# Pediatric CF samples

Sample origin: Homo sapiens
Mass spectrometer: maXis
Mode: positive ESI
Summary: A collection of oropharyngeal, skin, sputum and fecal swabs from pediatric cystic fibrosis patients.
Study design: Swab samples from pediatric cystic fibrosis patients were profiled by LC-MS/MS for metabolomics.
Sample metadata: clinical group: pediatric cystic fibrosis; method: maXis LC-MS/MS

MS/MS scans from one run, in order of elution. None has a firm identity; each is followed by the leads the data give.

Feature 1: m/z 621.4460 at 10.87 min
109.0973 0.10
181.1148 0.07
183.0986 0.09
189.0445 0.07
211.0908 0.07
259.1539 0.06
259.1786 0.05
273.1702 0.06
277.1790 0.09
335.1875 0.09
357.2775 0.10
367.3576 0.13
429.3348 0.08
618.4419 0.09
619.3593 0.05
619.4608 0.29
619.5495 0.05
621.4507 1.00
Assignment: Ion formula probably C38H62NaO5+. Another ion of the same compound would help confirm this.

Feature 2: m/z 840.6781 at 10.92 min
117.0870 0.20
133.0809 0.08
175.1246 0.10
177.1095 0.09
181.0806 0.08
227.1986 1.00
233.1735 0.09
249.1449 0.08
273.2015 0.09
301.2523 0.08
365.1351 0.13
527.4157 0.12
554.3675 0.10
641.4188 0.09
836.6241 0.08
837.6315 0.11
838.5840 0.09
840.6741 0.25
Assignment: Not annotated.

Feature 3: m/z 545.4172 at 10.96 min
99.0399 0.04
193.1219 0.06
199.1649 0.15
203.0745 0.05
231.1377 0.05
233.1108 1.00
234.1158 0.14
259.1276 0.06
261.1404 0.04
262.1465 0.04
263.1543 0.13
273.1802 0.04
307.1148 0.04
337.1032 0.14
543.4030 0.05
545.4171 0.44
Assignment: Ion formula probably C32H58NaO5+. This scan alone may not settle the call. Some main peaks are unassigned, so the spectrum may be mixed.

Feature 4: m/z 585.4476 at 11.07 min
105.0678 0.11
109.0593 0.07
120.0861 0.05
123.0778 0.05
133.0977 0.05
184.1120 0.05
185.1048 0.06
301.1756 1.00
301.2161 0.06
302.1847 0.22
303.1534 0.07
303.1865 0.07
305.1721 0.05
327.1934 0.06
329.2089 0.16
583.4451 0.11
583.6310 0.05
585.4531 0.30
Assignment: Ion formula probably C37H61O5+. This scan alone may not settle the call. Some main peaks are unassigned, so the spectrum may be mixed.

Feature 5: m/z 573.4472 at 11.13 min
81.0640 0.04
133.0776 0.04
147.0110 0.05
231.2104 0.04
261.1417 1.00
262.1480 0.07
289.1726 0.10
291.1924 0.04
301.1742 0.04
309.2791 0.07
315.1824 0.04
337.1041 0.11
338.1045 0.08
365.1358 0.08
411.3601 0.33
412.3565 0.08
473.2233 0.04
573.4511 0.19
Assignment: Ion formula probably C36H61O5+. This scan alone may not settle the call. Some main peaks are unassigned, so the spectrum may be mixed.

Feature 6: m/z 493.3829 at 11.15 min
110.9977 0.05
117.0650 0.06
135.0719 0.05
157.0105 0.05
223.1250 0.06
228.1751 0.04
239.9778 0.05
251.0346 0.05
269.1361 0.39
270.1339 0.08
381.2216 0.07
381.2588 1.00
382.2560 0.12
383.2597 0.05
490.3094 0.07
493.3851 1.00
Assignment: C28H54NaO5+; most likely C28H54O5 as [M+Na]+. No structure assigned. This scan alone may not settle the call.
Fragment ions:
  493.3851 = C28H54NaO5+ precursor
  381.2588 = C20H38NaO5+
  269.1361 = C12H22NaO5+
  157.0105 = C4H6NaO5+

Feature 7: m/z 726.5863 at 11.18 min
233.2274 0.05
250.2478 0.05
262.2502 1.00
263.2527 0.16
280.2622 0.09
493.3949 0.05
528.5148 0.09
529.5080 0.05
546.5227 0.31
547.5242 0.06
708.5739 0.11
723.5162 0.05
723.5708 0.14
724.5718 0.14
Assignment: Composition C42H80NO8+; not identified further. This scan alone may not settle the call. Some main peaks are unassigned, so the spectrum may be mixed.

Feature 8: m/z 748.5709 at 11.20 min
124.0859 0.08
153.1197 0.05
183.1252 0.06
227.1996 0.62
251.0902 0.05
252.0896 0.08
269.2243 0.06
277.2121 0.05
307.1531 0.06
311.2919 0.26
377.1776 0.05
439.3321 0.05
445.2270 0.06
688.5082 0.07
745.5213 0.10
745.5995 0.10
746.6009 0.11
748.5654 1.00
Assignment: Ion formula probably C42H79NNaO8+. Another ion of the same compound would help confirm this.
Fragment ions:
  748.5654 = C42H79NNaO8+ precursor
  688.5082 = C39H71NNaO7+ (C3H8O lost)
  311.2919 = C20H39O2+
  307.1531 = C17H23O5+
  277.2121 = C16H30NaO2+
  251.0902 = C13H15O5+
  227.1996 = C14H27O2+
